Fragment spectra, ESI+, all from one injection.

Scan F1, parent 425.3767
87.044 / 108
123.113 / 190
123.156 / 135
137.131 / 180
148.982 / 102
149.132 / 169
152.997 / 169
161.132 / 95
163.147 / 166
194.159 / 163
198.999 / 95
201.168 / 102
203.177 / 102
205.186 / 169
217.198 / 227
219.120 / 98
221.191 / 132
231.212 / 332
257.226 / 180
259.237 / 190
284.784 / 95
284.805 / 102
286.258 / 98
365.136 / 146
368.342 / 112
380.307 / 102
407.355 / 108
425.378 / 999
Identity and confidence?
Ion formula probably C30H49O+. A better scan would help confirm this. RT 8.8 min.

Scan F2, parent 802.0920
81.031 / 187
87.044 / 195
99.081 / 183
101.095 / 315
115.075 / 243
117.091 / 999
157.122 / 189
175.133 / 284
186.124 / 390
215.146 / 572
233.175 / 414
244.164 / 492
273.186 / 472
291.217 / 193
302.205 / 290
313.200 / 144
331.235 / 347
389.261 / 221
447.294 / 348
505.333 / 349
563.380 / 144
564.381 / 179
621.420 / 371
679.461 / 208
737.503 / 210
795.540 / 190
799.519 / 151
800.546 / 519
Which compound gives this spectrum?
Fragments with one fitting formula: 117.091 C6H13O2+, 87.044 C4H7O2+. RT 8.8 min.

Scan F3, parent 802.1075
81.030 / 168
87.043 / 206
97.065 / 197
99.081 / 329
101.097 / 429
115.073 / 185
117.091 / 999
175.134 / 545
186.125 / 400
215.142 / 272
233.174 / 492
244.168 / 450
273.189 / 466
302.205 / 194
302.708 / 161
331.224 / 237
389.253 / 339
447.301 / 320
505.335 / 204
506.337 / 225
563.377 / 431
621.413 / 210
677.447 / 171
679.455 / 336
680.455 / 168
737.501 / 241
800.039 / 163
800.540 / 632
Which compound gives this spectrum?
Ion formula probably C34H28NO22+. Much of the strong signal is not assigned to this ion. RT 8.8 min.

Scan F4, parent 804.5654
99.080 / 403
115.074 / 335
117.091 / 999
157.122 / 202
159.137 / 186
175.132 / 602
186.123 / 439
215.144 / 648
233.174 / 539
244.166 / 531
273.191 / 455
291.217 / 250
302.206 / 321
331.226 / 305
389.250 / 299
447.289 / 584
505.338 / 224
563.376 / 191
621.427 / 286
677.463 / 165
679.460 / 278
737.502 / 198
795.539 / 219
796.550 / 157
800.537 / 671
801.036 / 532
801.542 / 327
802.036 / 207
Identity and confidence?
Fragments with one fitting formula: 157.122 C9H17O2+, 117.091 C6H13O2+. RT 8.8 min.

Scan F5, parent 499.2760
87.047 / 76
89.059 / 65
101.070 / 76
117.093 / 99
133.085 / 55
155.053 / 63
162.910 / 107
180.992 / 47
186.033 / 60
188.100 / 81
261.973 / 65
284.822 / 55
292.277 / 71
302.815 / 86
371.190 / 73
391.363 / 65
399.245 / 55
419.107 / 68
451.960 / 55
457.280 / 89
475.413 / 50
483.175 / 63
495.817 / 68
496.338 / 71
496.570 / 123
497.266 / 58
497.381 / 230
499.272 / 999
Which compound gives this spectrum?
Fragments with one fitting formula: 101.070 C4H9N2O+, 89.059 C4H9O2+. RT 8.8 min.

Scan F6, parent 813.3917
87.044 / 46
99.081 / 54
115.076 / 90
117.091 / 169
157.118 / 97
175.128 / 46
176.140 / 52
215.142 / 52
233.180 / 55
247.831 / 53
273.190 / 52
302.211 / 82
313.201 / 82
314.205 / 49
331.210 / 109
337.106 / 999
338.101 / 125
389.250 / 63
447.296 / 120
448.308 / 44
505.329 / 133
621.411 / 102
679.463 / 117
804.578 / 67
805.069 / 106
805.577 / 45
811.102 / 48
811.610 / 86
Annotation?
Fragments with one fitting formula: 117.091 C6H13O2+, 115.076 C6H11O2+. RT 8.8 min.

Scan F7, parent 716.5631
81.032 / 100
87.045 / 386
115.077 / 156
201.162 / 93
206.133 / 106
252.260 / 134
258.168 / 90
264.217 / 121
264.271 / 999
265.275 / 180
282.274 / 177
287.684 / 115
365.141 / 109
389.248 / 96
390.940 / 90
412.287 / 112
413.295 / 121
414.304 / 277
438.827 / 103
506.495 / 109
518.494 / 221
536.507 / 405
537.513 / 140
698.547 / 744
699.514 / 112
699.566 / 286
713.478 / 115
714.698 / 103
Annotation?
Ion formula C40H78NO9+; adduct and structure open. A better scan would help confirm this. RT 8.8 min.

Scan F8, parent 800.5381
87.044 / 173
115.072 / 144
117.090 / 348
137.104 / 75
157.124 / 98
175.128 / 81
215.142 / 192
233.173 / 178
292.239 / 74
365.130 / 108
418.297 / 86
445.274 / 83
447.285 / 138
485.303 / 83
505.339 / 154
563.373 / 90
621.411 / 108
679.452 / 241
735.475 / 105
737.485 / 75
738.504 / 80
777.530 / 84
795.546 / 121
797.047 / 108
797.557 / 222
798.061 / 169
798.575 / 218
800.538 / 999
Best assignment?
Ion formula probably C43H79NO10P+. A better scan would help confirm this. Confidence 0.66. RT 8.9 min.
Peak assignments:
800.538 = C43H79NO10P+ precursor
738.504 = C41H73NO8P+ (loss of C2H6O2)
679.452 = C35H68O10P+ (loss of C8H11N)
621.411 = C32H62O9P+ (loss of C11H17NO)
563.373 = C32H54NO5P+•
505.339 = C29H47NO6+•
485.303 = C26H46O6P+
447.285 = C23H44O6P+
233.173 = C12H25O4+
215.142 = C15H19O+
117.090 = C6H13O2+
87.044 = C4H7O2+

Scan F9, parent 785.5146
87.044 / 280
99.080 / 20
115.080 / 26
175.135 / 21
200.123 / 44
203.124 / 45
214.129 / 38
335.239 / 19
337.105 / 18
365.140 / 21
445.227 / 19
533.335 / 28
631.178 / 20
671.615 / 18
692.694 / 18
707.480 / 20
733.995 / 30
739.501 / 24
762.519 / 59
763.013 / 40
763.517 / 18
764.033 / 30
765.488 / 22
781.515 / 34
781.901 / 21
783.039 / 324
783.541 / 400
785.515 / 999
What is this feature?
Fragments with one fitting formula: 99.080 C6H11O+, 87.044 C4H7O2+. RT 8.9 min.

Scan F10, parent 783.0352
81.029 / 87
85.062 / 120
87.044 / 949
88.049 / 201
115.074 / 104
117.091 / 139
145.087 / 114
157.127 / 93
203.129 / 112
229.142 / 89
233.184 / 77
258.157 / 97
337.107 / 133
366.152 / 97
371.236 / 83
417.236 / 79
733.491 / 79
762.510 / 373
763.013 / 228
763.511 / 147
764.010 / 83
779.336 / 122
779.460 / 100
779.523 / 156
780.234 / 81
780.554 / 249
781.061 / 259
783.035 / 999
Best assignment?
Fragments with one fitting formula: 117.091 C6H13O2+, 87.044 C4H7O2+. RT 8.9 min.

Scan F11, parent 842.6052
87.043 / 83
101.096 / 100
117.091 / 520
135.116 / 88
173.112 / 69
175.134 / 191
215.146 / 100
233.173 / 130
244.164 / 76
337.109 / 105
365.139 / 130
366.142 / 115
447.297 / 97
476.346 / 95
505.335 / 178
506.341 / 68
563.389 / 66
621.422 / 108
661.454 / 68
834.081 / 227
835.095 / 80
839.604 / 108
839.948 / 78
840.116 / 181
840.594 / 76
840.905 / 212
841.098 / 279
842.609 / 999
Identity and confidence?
Fragments with one fitting formula: 135.116 C10H15+, 117.091 C6H13O2+, 87.043 C4H7O2+. RT 8.9 min.

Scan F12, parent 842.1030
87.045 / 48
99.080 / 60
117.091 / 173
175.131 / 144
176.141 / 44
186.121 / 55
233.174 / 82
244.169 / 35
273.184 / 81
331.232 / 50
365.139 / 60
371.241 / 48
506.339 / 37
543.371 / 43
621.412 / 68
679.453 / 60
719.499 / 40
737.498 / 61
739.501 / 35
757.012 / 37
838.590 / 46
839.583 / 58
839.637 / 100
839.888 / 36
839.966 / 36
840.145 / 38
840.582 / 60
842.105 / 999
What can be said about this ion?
Fragments with one fitting formula: 117.091 C6H13O2+, 99.080 C6H11O+. RT 8.9 min.

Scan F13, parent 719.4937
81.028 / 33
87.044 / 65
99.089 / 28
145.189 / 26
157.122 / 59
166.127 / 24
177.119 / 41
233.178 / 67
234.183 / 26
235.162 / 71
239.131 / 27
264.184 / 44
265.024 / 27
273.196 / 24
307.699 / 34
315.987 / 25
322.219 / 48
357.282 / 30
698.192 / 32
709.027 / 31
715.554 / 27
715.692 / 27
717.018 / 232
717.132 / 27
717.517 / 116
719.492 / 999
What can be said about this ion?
Fragments with one fitting formula: 157.122 C9H17O2+, 87.044 C4H7O2+. RT 8.9 min.

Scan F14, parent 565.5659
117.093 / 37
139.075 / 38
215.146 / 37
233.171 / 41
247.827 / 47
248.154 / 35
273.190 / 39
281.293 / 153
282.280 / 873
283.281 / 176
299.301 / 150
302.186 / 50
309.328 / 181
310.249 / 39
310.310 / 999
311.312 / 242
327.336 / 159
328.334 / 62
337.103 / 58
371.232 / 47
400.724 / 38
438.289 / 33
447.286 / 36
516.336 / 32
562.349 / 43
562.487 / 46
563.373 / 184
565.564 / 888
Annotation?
Ion formula C36H73N2O2+; adduct and structure open. A better scan would help confirm this. RT 8.9 min.

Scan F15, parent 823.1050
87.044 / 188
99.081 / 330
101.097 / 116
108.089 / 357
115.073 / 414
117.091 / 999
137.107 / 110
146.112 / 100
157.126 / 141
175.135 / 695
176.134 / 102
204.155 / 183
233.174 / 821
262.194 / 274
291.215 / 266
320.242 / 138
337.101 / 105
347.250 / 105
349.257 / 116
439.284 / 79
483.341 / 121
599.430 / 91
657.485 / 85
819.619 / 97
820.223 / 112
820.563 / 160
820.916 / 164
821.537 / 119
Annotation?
Fragments with one fitting formula: 137.107 C8H13N2+, 117.091 C6H13O2+, 99.081 C6H11O+, 87.044 C4H7O2+. RT 8.9 min.

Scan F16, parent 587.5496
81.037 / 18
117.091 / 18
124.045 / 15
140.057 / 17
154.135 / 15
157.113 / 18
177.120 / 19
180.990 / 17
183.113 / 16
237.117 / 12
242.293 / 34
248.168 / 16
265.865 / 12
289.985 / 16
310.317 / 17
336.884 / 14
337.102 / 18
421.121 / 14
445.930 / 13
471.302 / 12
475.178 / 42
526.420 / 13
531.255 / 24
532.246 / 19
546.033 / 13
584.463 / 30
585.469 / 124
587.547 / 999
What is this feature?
Ion formula probably C36H72N2NaO2+. Another ion of the same compound would help confirm this. RT 8.9 min.

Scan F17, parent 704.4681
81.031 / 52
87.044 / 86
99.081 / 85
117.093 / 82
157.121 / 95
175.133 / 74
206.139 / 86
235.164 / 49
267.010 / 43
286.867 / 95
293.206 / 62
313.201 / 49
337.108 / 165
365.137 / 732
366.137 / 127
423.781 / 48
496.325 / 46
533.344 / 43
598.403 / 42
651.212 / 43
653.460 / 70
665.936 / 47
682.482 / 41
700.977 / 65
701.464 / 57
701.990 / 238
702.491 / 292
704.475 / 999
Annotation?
Fragments with one fitting formula: 99.081 C6H11O+, 87.044 C4H7O2+. RT 9.0 min.

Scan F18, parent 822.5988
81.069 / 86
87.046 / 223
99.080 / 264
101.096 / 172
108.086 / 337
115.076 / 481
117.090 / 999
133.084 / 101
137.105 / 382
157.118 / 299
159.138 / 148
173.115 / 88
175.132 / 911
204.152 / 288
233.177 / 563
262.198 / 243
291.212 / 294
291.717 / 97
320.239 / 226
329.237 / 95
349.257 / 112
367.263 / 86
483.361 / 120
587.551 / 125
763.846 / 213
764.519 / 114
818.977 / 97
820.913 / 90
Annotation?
Fragments with one fitting formula: 159.138 C9H19O2+, 101.096 C6H13O+, 99.080 C6H11O+, 81.069 C6H9+. RT 9.0 min.

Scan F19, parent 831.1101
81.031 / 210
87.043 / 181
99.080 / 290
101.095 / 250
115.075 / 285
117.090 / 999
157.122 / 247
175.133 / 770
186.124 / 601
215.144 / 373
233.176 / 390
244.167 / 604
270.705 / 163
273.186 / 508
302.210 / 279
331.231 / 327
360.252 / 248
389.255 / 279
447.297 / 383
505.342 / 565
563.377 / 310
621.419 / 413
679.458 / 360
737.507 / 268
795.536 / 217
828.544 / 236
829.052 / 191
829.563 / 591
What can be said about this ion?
Fragments with one fitting formula: 157.122 C9H17O2+, 115.075 C6H11O2+, 87.043 C4H7O2+. RT 9.0 min.

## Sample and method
Species: Homo sapiens
Acquired on: maXis
This injection: material: feces
Title: Danone fermentation study
